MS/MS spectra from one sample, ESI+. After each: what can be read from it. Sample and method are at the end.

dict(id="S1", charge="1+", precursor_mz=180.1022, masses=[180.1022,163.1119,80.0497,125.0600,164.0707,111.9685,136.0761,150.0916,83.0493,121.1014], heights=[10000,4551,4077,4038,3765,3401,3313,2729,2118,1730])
Ion formula C10H14NO2+; adduct and structure open. (p = 0.93). tR 2.6 min.
Ranked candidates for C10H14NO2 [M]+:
carboxybutylpyridinium, O=C(O)CCCC[n+]1ccccc1: 0.17
none of these: 0.83
Peak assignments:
80.0497 C5H6N+
83.0493 C5H7O+
121.1014 C9H13+
125.0600 C7H9O2+
136.0761 C8H10NO+
150.0916 C9H12NO+
164.0707 C9H10NO2+
180.1022 C10H14NO2+ precursor

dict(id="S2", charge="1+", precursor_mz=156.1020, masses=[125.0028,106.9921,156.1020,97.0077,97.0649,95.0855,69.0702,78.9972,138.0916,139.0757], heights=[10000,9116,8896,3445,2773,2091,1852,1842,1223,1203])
Likely formula C8H13NO2 ([M+H]+, ion C8H14NO2+). Some main peaks are unassigned, so the spectrum may be mixed. tR 2.5 min.

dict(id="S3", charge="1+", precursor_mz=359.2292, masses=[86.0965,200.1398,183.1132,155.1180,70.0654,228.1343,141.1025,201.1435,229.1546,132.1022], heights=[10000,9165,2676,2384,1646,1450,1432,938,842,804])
[M+H]+ of C16H30N4O5; a weak lead is Asn-Leu-Ile, CCC(C)C(NC(=O)C(CC(C)C)NC(=O)C(N)CC(N)=O)C(=O)O or something close to it. Class: Polypeptides. (p = 0.52). tR 2.5 min.
Peak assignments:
70.0654 C4H8N+
86.0965 C5H12N+
132.1022 C6H14NO2+
141.1025 C7H13N2O+
155.1180 C8H15N2O+
183.1132 C9H15N2O2+
200.1398 C9H18N3O2+
228.1343 C10H18N3O3+
229.1546 C11H21N2O3+

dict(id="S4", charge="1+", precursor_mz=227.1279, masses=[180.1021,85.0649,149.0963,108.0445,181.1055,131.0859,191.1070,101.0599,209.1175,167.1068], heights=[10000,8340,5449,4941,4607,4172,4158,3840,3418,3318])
Precursor loses H2O to 209.1175, 2 H2O to 191.1070, C2H4O2 to 167.1068. By mass alone: 149.0963 C10H13O+, 101.0599 C5H9O2+, 85.0649 C5H9O+. tR 2.5 min.

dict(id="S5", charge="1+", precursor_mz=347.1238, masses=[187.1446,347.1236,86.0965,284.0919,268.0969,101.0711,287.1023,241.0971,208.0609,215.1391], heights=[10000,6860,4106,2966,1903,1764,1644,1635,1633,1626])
Ion formula probably C17H19N2O6+. This scan alone may not settle the call. (p = 0.76). tR 2.5 min.
Peak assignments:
86.0965 C5H12N+
101.0711 C4H9N2O+
208.0609 C10H10NO4+
241.0971 C14H13N2O2+
268.0969 C16H14NO3+
284.0919 C16H14NO4+
287.1023 C15H15N2O4+
347.1236 C17H19N2O6+ precursor

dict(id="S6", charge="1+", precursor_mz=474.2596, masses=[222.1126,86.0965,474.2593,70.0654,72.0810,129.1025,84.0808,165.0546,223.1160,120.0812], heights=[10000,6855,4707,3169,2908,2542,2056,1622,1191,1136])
Tentatively Di-dihydrocaffeoyl spermidine, O=C(CCc1ccc(O)c(O)c1)NCCCCNCCCNC(=O)CCc1ccc(O)c(O)c1 (C25H35N3O6, [M+H]+). (p = 0.50). tR 2.3 min.
Ranked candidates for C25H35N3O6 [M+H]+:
Di-dihydrocaffeoyl spermidine, O=C(CCc1ccc(O)c(O)c1)NCCCCNCCCNC(=O)CCc1ccc(O)c(O)c1: 0.50
NCCCNCCCCN(C(=O)CCc1ccc(O)c(O)c1)C(=O)CCc1ccc(O)c(O)c1: 0.05
NCCCCN(CCCNC(=O)CCc1ccc(O)c(O)c1)C(=O)CCc1ccc(O)c(O)c1: 0.04
NCCCN(CCCCNC(=O)CCc1ccc(O)c(O)c1)C(=O)CCc1ccc(O)c(O)c1: 0.03
none of these: 0.38
Peak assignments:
70.0654 C4H8N+
72.0810 C4H10N+
84.0808 C5H10N+
86.0965 C5H12N+
120.0812 C8H10N+
129.1025 C6H13N2O+
165.0546 C9H9O3+
222.1126 C12H16NO3+
474.2593 C25H36N3O6+ precursor

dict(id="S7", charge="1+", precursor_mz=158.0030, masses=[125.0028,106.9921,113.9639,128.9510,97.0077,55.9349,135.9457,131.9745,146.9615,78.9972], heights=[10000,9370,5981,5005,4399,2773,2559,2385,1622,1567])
Probably not a sample metabolite as such: iron adduct ion, FeC5H10O2+. This scan alone may not settle the call. (p = 0.95). tR 2.5 min.

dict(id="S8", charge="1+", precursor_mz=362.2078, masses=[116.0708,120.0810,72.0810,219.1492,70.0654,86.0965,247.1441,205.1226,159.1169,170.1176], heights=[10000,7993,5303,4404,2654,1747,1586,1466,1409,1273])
[M+H]+ of C19H27N3O4; a weak lead is Val-Phe-Pro, CC(C)C(N)C(=O)NC(Cc1ccccc1)C(=O)N1CCCC1C(=O)O or something close to it. Class: Carboxylic acids and derivatives. (p = 0.50). tR 2.5 min.
Ranked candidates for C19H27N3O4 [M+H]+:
Val-Phe-Pro, CC(C)C(N)C(=O)NC(Cc1ccccc1)C(=O)N1CCCC1C(=O)O: 0.43
none of these: 0.57
Peak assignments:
70.0654 C4H8N+
72.0810 C4H10N+
86.0965 C5H12N+
116.0708 C5H10NO2+
120.0810 C8H10N+
159.1169 C12H15+
170.1176 C9H16NO2+
205.1226 C13H17O2+
219.1492 C13H19N2O+
247.1441 C14H19N2O2+

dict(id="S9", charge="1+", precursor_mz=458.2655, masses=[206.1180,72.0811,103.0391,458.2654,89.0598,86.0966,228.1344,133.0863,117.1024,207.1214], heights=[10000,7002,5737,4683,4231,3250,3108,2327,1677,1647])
Likely formula C25H35N3O5 ([M+H]+, ion C25H36N3O5+). Class: Phenols. This scan alone may not settle the call. (p = 0.87). tR 2.6 min.
Ranked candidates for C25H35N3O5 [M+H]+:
NCCCCN(CCCNC(=O)CCc1ccc(O)cc1)C(=O)CCc1ccc(O)c(O)c1 (in silico): 0.08
NCCCCN(CCCNC(=O)CCc1ccc(O)c(O)c1)C(=O)CCc1ccc(O)cc1 (in silico): 0.05
none of these: 0.87
Peak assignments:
72.0811 C4H10N+
86.0966 C5H12N+
103.0391 C4H7O3+
117.1024 C5H13N2O+
206.1180 C12H16NO2+
228.1344 C10H18N3O3+
458.2654 C25H36N3O5+ precursor

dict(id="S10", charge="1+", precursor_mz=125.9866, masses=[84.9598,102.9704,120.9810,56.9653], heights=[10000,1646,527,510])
Probably not a sample metabolite as such: calcium adduct ion, CaC3H4NO2+. (p = 0.65). tR 2.2 min.

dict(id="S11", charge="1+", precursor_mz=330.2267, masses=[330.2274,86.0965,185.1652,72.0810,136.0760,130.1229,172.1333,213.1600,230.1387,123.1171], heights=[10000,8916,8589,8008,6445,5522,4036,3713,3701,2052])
Likely formula C17H31NO5 ([M+H]+, ion C17H32NO5+). This scan alone may not settle the call. (p = 0.89). tR 2.3 min.
Peak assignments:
72.0810 C4H10N+
86.0965 C5H12N+
123.1171 C9H15+
130.1229 C7H16NO+
136.0760 C8H10NO+
172.1333 C9H18NO2+
230.1387 C11H20NO4+
330.2274 C17H32NO5+ precursor

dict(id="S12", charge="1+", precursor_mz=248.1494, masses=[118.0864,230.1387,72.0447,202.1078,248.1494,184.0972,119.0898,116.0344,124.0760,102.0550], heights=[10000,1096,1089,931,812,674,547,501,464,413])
[M+H]+ of C11H21NO5, probably CCOC(=O)CCNC(=O)C(O)C(C)(C)CO. Class: Carboxylic acids and derivatives. (p = 0.74). tR 2.5 min.
Ranked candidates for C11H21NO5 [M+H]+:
CCOC(=O)CCNC(=O)C(O)C(C)(C)CO: 0.74
none of these: 0.26
Peak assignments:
72.0447 C3H6NO+
102.0550 C4H8NO2+
116.0344 C4H6NO3+
118.0864 C5H12NO2+ (piece *NCCC(=O)OCC)
124.0760 C7H10NO+
184.0972 C9H14NO3+
202.1078 C9H16NO4+
230.1387 C11H20NO4+
248.1494 C11H22NO5+ precursor

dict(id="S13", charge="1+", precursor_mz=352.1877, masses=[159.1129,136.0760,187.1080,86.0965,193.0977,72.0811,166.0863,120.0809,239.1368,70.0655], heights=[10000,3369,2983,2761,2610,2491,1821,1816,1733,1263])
[M+H]+ of C17H25N3O5; a weak lead is Val-Ser-Phe, CC(C)C(N)C(=O)NC(CO)C(=O)NC(Cc1ccccc1)C(=O)O or something close to it. Class: Polypeptides. (p = 0.67). tR 2.4 min.
Ranked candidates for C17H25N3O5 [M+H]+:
Val-Ser-Phe, CC(C)C(N)C(=O)NC(CO)C(=O)NC(Cc1ccccc1)C(=O)O: 0.67
Ser-Val-Phe, CC(C)C(NC(=O)C(N)CO)C(=O)NC(Cc1ccccc1)C(=O)O: 0.04
none of these: 0.29
Peak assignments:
70.0655 C4H8N+
72.0811 C4H10N+
86.0965 C5H12N+
120.0809 C8H10N+
136.0760 C8H10NO+
159.1129 C7H15N2O2+
166.0863 C9H12NO2+
187.1080 C8H15N2O3+
193.0977 C10H13N2O2+

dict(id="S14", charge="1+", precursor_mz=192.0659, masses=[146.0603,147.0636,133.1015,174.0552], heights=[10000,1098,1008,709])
Tentatively 5-hydroxyindole-3-acetic acid, O=C(O)Cc1c[nH]c2ccc(O)cc12 (C10H9NO3, [M+H]+). Class: Indoles and derivatives. (p = 0.56). tR 2.4 min.
Ranked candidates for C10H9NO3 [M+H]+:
5-hydroxyindole-3-acetic acid, O=C(O)Cc1c[nH]c2ccc(O)cc12: 0.56
(2-oxo-2,3-dihydro-1H-indol-3-yl)acetic acid, O=C(O)CC1C(O)=Nc2ccccc21: 0.07
none of these: 0.37
Peak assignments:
146.0603 C9H8NO+
174.0552 C10H8NO2+

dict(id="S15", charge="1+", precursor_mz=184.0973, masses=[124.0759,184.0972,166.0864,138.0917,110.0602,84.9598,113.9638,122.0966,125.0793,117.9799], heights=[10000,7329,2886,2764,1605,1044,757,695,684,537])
Likely formula C9H13NO3 ([M+H]+, ion C9H14NO3+). (p = 0.90). tR 2.4 min.
Ranked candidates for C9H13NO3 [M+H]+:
CC1(C)OC(=O)C2C(=O)NCCC21: 0.07
O=C(O)CC12CCCN1C(=O)CC2 (in silico): 0.04
none of these: 0.89
Peak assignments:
110.0602 C6H8NO+
122.0966 C8H12N+
124.0759 C7H10NO+
138.0917 C8H12NO+
166.0864 C9H12NO2+
184.0972 C9H14NO3+ precursor

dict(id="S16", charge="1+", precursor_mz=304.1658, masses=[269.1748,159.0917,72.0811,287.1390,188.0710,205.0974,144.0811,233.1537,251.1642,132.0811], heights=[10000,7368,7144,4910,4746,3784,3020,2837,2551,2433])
Ion formula C16H22N3O3+; adduct and structure open. Class: Carboxylic acids and derivatives. (p = 0.99). tR 2.3 min.
Peak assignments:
72.0811 C4H10N+
132.0811 C9H10N+
144.0811 C10H10N+
159.0917 C10H11N2+
188.0710 C11H10NO2+
205.0974 C11H13N2O2+
233.1537 C15H21O2+
251.1642 C13H21N3O2+•
287.1390 C16H19N2O3+

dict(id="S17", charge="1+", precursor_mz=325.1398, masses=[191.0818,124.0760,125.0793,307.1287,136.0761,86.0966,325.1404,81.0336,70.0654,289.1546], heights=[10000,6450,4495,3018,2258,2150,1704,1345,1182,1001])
[M+H]+ of C15H20N2O6, probably Quinoxalinedione + 2Methyl +, Cc1cc2[nH]c(=O)c(=O)n(CC(O)C(O)C(O)CO)c2cc1C. Class: Diazanaphthalenes. This scan alone may not settle the call. (p = 0.74). tR 2.4 min.
Ranked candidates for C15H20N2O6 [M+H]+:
Quinoxalinedione + 2Methyl +, Cc1cc2[nH]c(=O)c(=O)n(CC(O)C(O)C(O)CO)c2cc1C: 0.74
none of these: 0.26
Peak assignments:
70.0654 C4H8N+
81.0336 C5H5O+
86.0966 C5H12N+
124.0760 C7H10NO+
136.0761 C8H10NO+
191.0818 C10H11N2O2+ (piece *n1c(=O)c(=O)[nH]c2cc(C)c(C)cc21)
307.1287 C15H19N2O5+
325.1404 C15H21N2O6+ precursor

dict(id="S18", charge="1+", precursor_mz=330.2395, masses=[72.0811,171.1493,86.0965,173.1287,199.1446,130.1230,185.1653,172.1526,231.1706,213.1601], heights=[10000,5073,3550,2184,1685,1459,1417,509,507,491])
Likely formula C16H31N3O4 ([M+H]+, ion C16H32N3O4+). (p = 0.96). tR 2.4 min.
Ranked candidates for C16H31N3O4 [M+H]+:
Val-Val-Leu, CC(C)CC(NC(=O)C(NC(=O)C(N)C(C)C)C(C)C)C(=O)O: 0.29
Val-Val-Ile, CCC(C)C(NC(=O)C(NC(=O)C(N)C(C)C)C(C)C)C(=O)O: 0.18
none of these: 0.53
Peak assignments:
72.0811 C4H10N+
86.0965 C5H12N+
130.1230 C7H16NO+
171.1493 C9H19N2O+
173.1287 C8H17N2O2+
185.1653 C10H21N2O+
199.1446 C10H19N2O2+
213.1601 C11H21N2O2+
231.1706 C11H23N2O3+

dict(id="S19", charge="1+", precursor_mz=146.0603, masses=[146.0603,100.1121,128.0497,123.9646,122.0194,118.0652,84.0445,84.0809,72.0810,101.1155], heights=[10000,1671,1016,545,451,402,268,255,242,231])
Ion formula C9H8NO+; adduct and structure open. This scan alone may not settle the call. tR 2.4 min.

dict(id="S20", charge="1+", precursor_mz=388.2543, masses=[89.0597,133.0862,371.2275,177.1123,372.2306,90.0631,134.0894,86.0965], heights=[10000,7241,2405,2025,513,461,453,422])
[M+NH4]+ of C16H34O9, probably Octaethylene glycol, OCCOCCOCCOCCOCCOCCOCCOCCO. Class: Organooxygen compounds. (p = 0.90). tR 2.4 min.
Ranked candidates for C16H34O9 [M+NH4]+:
Octaethylene glycol, OCCOCCOCCOCCOCCOCCOCCOCCO: 0.90
none of these: 0.10
Peak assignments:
89.0597 C4H9O2+ (piece *CCOCCO)
133.0862 C6H13O3+ (piece *CCOCCOCCO)
177.1123 C8H17O4+ (piece *CCOCCOCCOCCO)
371.2275 C16H35O9+

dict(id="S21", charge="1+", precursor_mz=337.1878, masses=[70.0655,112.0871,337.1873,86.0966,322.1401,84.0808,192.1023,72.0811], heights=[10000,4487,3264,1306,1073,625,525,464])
By mass alone: 112.0871 C5H10N3+, 86.0966 C5H12N+, 84.0808 C5H10N+, 70.0655 C4H8N+. Possible markers: 70.0655 (proline immonium). tR 2.2 min.

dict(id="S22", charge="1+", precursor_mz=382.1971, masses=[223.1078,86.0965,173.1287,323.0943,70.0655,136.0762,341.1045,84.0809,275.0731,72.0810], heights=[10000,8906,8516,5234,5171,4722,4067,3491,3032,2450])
[M+H]+ of C18H27N3O6; a weak lead is Ser-Tyr-Leu, CC(C)CC(NC(=O)C(Cc1ccc(O)cc1)NC(=O)C(N)CO)C(=O)O or something close to it. (p = 0.51). tR 2.3 min.
Peak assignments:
70.0655 C4H8N+
72.0810 C4H10N+
84.0809 C5H10N+
86.0965 C5H12N+
136.0762 C8H10NO+
173.1287 C8H17N2O2+
223.1078 C11H15N2O3+

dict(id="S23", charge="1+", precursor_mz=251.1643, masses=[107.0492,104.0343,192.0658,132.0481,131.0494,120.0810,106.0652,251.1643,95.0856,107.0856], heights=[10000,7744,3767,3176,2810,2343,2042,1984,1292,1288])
By mass alone: 107.0856 C8H11+, 107.0492 C7H7O+, 95.0856 C7H11+. tR 2.4 min.

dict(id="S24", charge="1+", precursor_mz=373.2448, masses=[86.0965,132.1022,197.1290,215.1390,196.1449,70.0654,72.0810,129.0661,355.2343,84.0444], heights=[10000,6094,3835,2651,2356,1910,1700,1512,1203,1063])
[M+H]+ of C17H32N4O5; a weak lead is Gln-Leu-Ile, CCC(C)C(NC(=O)C(CC(C)C)NC(=O)C(N)CCC(N)=O)C(=O)O or something close to it. Class: Carboxylic acids and derivatives. (p = 0.51). tR 2.5 min.
Peak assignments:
70.0654 C4H8N+
72.0810 C4H10N+
84.0444 C4H6NO+
86.0965 C5H12N+
129.0661 C5H9N2O2+
132.1022 C6H14NO2+
196.1449 C10H18N3O+
197.1290 C10H17N2O2+
215.1390 C10H19N2O3+
355.2343 C17H31N4O4+

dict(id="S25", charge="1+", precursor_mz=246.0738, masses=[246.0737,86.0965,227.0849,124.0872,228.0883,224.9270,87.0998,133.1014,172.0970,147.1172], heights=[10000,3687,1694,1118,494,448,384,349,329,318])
Ion formula probably C11H13NNaO4+. tR 2.3 min.

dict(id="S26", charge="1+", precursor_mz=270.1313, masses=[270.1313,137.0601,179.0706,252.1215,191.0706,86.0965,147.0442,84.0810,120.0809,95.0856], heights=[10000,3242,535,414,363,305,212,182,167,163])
Tentatively CCOC(=O)CCNC(=O)C(O)C(C)(C)CO (C11H21NO5, [M+Na]+). Class: Carboxylic acids and derivatives. This ion alone may not settle the call. (p = 0.69). tR 2.5 min.
Peak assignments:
84.0810 C5H10N+
86.0965 C5H12N+
95.0856 C7H11+
120.0809 C8H10N+
137.0601 C8H9O2+
147.0442 C9H7O2+
179.0706 C10H11O3+
252.1215 C11H19NNaO4+
270.1313 C11H21NNaO5+ precursor

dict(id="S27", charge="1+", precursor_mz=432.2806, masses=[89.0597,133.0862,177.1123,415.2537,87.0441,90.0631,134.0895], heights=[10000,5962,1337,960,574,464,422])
[M+NH4]+ of C18H38O10, probably Nonaethylene glycol, OCCOCCOCCOCCOCCOCCOCCOCCOCCO. Class: Organooxygen compounds. (p = 0.88). tR 2.5 min.
Ranked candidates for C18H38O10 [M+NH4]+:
Nonaethylene glycol, OCCOCCOCCOCCOCCOCCOCCOCCOCCO: 0.88
none of these: 0.12
Peak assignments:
87.0441 C4H7O2+
89.0597 C4H9O2+ (piece *CCOCCO)
133.0862 C6H13O3+ (piece *CCOCCOCCO)
177.1123 C8H17O4+ (piece *CCOCCOCCOCCO)
415.2537 C18H39O10+

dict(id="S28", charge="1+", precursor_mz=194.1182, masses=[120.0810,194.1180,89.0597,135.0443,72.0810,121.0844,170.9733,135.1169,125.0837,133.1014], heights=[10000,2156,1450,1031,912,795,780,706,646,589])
Likely formula C11H15NO2 ([M+H]+, ion C11H16NO2+). This scan alone may not settle the call. (p = 0.77). tR 2.4 min.
Ranked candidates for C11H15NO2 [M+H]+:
Ethyl L-phenylalanate, CCOC(=O)C(N)Cc1ccccc1: 0.18
none of these: 0.82
Peak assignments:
72.0810 C4H10N+
120.0810 C8H10N+
133.1014 C10H13+
135.0443 C8H7O2+
135.1169 C10H15+
194.1180 C11H16NO2+ precursor

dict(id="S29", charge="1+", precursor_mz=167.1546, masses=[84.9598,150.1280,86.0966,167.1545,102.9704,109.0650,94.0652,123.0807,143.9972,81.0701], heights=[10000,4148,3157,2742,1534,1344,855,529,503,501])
Ion formula C10H19N2+; adduct and structure open. Some main peaks are unassigned, so the spectrum may be mixed. tR 2.3 min.

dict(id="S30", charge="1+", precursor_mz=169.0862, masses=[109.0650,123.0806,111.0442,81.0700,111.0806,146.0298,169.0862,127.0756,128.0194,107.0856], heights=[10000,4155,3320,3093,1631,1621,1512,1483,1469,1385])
Likely formula C9H12O3 ([M+H]+, ion C9H13O3+). (p = 0.79). tR 2.4 min.
Ranked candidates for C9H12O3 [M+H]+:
3-methyl-2-(3-oxobutyl)-2H-furan-5-one, CC(=O)CCC1OC(=O)C=C1C: 0.13
3,5-dimethyl-5-(2-oxopropyl)furan-2-one, CC(=O)CC1(C)C=C(C)C(=O)O1: 0.05
CC(=O)CCC1=C(C)COC1=O (in silico): 0.04
none of these: 0.78
Peak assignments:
81.0700 C6H9+
107.0856 C8H11+
109.0650 C7H9O+
111.0442 C6H7O2+
111.0806 C7H11O+
123.0806 C8H11O+
127.0756 C7H11O2+
169.0862 C9H13O3+ precursor
